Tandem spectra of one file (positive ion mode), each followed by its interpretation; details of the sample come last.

{"Title": "S1", "PrecursorCharge": "1+", "Precursor": 320.1088, "peak_mz": [41.042, 43.051, 43.941, 44.943, 45.034, 45.075, 89.058, 95.085, 152.997, 269.287], "int": [41, 6, 6, 11, 100, 8, 37, 53, 5, 5], "annotation": ["", "", "", "", "C2H5O+", "", "", "C7H11+", "", ""]}
-> Tentatively Tetrodotoxin, N=C1NC(O)C2C3OC4(O)OC(C(O)C2(N1)C4O)C3(O)CO (C11H17N3O8, [M+H]+). This scan alone may not settle the call. Retention time: 360 s.
Possible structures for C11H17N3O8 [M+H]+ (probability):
Tetrodotoxin, N=C1NC(O)C2C3OC4(O)OC(C(O)C2(N1)C4O)C3(O)CO, p=0.64
other, p=0.36

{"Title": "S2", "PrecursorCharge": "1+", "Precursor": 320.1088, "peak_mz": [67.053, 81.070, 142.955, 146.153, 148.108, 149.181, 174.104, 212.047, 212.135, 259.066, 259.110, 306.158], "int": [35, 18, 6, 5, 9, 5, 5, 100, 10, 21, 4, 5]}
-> Ion formula C11H18N3O8+; adduct and structure open. This scan alone may not settle the call. Some main peaks are unassigned, so the spectrum may be mixed. Retention time: 207 s.

{"Title": "S3", "PrecursorCharge": "1+", "Precursor": 320.1088, "peak_mz": [55.056, 80.994, 85.102, 89.057, 111.079, 260.839, 293.124, 293.172], "int": [100, 8, 27, 10, 19, 5, 24, 7], "annotation": ["C4H7+", "", "C6H13+", "", "", "", "", ""]}
-> Tentatively Tetrodotoxin, N=C1NC(O)C2C3OC4(O)OC(C(O)C2(N1)C4O)C3(O)CO (C11H17N3O8, [M+H]+). This scan alone may not settle the call. Retention time: 197 s.
Possible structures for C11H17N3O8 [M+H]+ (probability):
Tetrodotoxin, N=C1NC(O)C2C3OC4(O)OC(C(O)C2(N1)C4O)C3(O)CO, p=0.53
NC1=NC(O)C2C3OC(=O)C(O)C2(N1)C(O)C(O)C3(O)CO, p=0.03
other, p=0.44

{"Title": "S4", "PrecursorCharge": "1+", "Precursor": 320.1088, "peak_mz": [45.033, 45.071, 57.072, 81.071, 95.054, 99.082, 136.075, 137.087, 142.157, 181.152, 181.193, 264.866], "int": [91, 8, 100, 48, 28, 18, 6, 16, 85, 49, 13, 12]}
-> Ion formula C11H18N3O8+; adduct and structure open. This scan alone may not settle the call. Some main peaks are unassigned, so the spectrum may be mixed. Retention time: 201 s.

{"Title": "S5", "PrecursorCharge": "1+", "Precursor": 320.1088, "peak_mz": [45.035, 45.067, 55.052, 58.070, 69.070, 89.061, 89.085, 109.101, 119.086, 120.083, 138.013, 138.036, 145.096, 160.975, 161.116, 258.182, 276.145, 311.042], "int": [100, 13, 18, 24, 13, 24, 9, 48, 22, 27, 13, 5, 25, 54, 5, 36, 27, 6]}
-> Ion formula C11H18N3O8+; adduct and structure open. This scan alone may not settle the call. Some main peaks are unassigned, so the spectrum may be mixed. Retention time: 189 s.

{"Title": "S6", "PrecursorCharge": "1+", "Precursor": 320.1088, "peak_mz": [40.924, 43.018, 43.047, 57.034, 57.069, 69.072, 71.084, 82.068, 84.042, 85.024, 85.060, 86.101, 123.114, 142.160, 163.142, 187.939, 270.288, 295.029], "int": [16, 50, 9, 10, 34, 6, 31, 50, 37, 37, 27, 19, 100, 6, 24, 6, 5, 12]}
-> Ion formula C11H18N3O8+; adduct and structure open. This scan alone may not settle the call. Some main peaks are unassigned, so the spectrum may be mixed. Retention time: 197 s.

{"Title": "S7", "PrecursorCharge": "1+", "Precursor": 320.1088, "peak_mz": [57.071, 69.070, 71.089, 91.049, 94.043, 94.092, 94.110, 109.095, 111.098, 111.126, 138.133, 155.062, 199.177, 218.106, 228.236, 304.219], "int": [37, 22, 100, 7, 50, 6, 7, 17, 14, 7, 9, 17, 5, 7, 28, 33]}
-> Best ion formula, uncertain: C11H18N3O8+. This scan alone may not settle the call. Some main peaks are unassigned, so the spectrum may be mixed. Retention time: 198 s.

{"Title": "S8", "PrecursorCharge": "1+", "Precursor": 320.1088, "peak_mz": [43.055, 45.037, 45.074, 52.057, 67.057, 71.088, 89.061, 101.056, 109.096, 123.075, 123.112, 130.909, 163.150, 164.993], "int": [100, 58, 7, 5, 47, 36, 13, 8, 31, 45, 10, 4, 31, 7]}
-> Best ion formula, uncertain: C11H18N3O8+. This scan alone may not settle the call. Retention time: 351 s.

{"Title": "S9", "PrecursorCharge": "1+", "Precursor": 320.1088, "peak_mz": [41.042, 69.069, 89.060, 303.275], "int": [62, 100, 20, 17], "annotation": ["", "C5H9+", "C4H9O2+", ""]}
-> Tentatively Tetrodotoxin, N=C1NC(O)C2C3OC4(O)OC(C(O)C2(N1)C4O)C3(O)CO (C11H17N3O8, [M+H]+). This scan alone may not settle the call. Retention time: 353 s.
Possible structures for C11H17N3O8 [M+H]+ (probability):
Tetrodotoxin, N=C1NC(O)C2C3OC4(O)OC(C(O)C2(N1)C4O)C3(O)CO, p=0.64
other, p=0.36

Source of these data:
Organism or sample type: Colostethus imbricolus
Mass spectrometer: 6520 Quadrupole Time-of-Flight LC/MS
Study design: Skin extracts of the poison frog Colostethus imbricolus were analysed by LC-QTOF on an SB-CN column to test for tetrodotoxin (TTX) and its analogues, using a TTX standard as reference. Runs cover pooled skins, arm and leg sections of one frog, and TTX standards with two gradient methods.
Material: skin (three frogs pooled)
Data set: Colostethus imbricolus - SBCN column
